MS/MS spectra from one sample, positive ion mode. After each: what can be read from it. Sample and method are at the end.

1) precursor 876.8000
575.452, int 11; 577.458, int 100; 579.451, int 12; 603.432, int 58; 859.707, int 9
Ion formula probably C55H106NO6+. Some main peaks are unassigned, so the spectrum may be mixed. It comes off at 28.1 min.

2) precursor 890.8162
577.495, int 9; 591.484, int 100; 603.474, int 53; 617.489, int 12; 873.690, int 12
Ion formula probably C56H108NO6+. A better scan would help confirm this. It comes off at 28.1 min.

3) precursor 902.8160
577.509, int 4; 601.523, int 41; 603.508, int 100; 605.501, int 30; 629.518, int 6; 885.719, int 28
Ion formula probably C57H108NO6+. Some main peaks are unassigned, so the spectrum may be mixed. It comes off at 28.1 min.

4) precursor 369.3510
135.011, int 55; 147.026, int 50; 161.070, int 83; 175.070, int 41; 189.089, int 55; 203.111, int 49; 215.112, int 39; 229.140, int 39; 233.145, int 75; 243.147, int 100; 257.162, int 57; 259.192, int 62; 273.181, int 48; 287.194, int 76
Ion formula C27H45+; adduct and structure open. A better scan would help confirm this. Some main peaks are unassigned, so the spectrum may be mixed. It comes off at 28.1 min.

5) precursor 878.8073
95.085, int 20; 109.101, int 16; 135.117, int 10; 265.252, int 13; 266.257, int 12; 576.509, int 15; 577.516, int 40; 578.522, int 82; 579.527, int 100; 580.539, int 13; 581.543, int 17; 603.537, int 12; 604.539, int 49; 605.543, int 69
Ion formula probably C55H106NO6+. What was isolated is the M+2 isotope of that ion. It comes off at 28.1 min.

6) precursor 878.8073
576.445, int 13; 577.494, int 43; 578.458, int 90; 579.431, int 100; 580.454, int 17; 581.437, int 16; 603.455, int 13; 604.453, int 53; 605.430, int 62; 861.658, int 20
Ion formula probably C55H106NO6+. What was isolated is the M+2 isotope of that ion. It comes off at 28.1 min.

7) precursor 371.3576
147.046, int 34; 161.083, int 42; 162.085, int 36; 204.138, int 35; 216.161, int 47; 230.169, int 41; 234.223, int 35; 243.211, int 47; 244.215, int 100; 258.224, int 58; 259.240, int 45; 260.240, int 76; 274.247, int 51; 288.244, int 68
By mass alone: 161.083 C8H9N4+. It comes off at 28.2 min.

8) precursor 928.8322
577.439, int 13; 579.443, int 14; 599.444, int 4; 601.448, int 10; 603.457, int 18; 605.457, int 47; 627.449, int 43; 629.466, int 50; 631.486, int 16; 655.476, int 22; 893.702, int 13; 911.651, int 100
Ion formula probably C59H110NO6+. Some main peaks are unassigned, so the spectrum may be mixed. It comes off at 28.2 min.

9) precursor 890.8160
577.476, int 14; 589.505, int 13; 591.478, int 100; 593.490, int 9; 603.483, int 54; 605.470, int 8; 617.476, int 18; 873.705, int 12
Ion formula C56H108NO6+; adduct and structure open. A better scan would help confirm this. Some main peaks are unassigned, so the spectrum may be mixed. It comes off at 28.2 min.

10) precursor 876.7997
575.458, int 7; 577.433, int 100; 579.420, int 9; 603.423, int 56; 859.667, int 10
Ion formula C55H106NO6+; adduct and structure open. A better scan would help confirm this. Some main peaks are unassigned, so the spectrum may be mixed. It comes off at 28.2 min.

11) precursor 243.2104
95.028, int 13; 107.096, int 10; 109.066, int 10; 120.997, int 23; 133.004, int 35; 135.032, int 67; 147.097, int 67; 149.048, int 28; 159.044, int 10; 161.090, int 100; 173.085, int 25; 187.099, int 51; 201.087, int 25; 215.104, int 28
Ion formula C18H27+; adduct and structure open. A better scan would help confirm this. Some main peaks are unassigned, so the spectrum may be mixed. It comes off at 28.3 min.

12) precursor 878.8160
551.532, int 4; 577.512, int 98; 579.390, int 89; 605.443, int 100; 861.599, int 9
Ion formula probably C55H108NO6+. Some main peaks are unassigned, so the spectrum may be mixed. It comes off at 28.3 min.

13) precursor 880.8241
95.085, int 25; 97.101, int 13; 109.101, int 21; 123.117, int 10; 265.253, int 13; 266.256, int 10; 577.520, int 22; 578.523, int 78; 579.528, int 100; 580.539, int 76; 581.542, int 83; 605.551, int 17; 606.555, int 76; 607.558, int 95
Ion formula C55H108NO6+; adduct and structure open. What was isolated is the M+2 isotope of that ion. It comes off at 28.3 min.

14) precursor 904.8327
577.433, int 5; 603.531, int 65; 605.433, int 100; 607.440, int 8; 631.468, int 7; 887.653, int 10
Ion formula probably C57H110NO6+. Some main peaks are unassigned, so the spectrum may be mixed. It comes off at 28.5 min.

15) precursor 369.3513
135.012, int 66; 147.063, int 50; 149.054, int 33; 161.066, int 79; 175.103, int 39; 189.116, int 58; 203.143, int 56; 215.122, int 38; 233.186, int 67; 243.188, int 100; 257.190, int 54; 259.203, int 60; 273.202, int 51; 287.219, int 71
Ion formula probably C27H45+. A better scan would help confirm this. Some main peaks are unassigned, so the spectrum may be mixed. It comes off at 28.5 min.

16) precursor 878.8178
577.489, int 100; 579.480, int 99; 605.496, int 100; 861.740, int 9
Ion formula C55H108NO6+; adduct and structure open. A better scan would help confirm this. Some main peaks are unassigned, so the spectrum may be mixed. It comes off at 28.5 min.

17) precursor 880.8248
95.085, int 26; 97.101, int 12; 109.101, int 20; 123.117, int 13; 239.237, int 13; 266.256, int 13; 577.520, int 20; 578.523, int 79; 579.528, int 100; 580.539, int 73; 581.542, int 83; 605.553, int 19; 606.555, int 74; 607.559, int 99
Ion formula C55H108NO6+; adduct and structure open. What was isolated is the M+2 isotope of that ion. It comes off at 28.5 min.

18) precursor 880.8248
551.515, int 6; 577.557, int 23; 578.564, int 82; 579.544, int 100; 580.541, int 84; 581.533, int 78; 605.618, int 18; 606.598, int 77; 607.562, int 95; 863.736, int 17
Ion formula probably C55H108NO6+. What was isolated is the M+2 isotope of that ion. It comes off at 28.5 min.

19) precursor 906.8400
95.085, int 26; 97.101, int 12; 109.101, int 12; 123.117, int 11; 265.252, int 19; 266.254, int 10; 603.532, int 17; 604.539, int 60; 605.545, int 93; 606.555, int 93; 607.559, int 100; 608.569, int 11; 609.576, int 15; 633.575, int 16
Ion formula probably C57H110NO6+. What was isolated is the M+2 isotope of that ion. It comes off at 28.5 min.

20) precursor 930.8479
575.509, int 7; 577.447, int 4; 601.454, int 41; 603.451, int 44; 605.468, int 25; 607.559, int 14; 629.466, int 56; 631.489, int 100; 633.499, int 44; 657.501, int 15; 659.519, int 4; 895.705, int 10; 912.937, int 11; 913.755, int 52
Ion formula probably C59H112NO6+. Some main peaks are unassigned, so the spectrum may be mixed. It comes off at 28.6 min.

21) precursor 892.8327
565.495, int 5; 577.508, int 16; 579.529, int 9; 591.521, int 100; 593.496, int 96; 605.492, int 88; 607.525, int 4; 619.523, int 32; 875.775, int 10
Ion formula probably C56H110NO6+. It comes off at 28.6 min.

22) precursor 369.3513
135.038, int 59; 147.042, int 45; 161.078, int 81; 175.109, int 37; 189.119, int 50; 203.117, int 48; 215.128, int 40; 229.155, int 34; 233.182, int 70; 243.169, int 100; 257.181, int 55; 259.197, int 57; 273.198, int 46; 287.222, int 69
Ion formula C27H45+; adduct and structure open. A better scan would help confirm this. Some main peaks are unassigned, so the spectrum may be mixed. It comes off at 28.6 min.

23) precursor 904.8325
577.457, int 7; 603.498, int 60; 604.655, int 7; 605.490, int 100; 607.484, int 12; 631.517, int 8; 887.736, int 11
Ion formula probably C57H110NO6+. Some main peaks are unassigned, so the spectrum may be mixed. It comes off at 28.6 min.

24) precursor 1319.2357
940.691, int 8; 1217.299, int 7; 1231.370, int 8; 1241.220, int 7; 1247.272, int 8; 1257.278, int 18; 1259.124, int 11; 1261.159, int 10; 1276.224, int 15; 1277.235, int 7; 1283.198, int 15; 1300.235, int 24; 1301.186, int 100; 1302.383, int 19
Ion formula probably C90H160NO4+. Another ion of the same compound would help confirm this. It comes off at 28.7 min.

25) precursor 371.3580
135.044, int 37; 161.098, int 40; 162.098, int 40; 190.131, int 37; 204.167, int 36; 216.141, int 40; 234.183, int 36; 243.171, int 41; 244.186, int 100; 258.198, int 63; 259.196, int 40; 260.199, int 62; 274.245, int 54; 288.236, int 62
Ion formula probably C27H45+. What was isolated is the M+2 isotope of that ion. It comes off at 28.7 min.

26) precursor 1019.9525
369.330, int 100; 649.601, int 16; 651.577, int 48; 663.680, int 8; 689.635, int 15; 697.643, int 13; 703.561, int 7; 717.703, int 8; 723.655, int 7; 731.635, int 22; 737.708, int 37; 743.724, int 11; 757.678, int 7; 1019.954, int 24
Ion formula probably C72H123O2+. A better scan would help confirm this. Some main peaks are unassigned, so the spectrum may be mixed. It comes off at 28.7 min.

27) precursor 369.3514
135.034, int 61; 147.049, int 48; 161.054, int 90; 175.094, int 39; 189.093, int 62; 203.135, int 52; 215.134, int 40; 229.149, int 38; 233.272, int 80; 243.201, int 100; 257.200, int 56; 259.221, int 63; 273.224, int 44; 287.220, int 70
Ion formula probably C27H45+. A better scan would help confirm this. Some main peaks are unassigned, so the spectrum may be mixed. It comes off at 28.7 min.

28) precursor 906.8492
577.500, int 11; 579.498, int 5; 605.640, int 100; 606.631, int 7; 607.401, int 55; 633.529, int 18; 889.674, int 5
Ion formula probably C57H112NO6+. It comes off at 28.8 min.

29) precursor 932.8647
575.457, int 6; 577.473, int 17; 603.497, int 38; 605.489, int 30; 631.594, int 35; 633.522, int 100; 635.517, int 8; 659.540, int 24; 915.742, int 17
Ion formula probably C59H114NO6+. Some main peaks are unassigned, so the spectrum may be mixed. It comes off at 28.8 min.

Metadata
MS platform: LTQ Velos ETD
This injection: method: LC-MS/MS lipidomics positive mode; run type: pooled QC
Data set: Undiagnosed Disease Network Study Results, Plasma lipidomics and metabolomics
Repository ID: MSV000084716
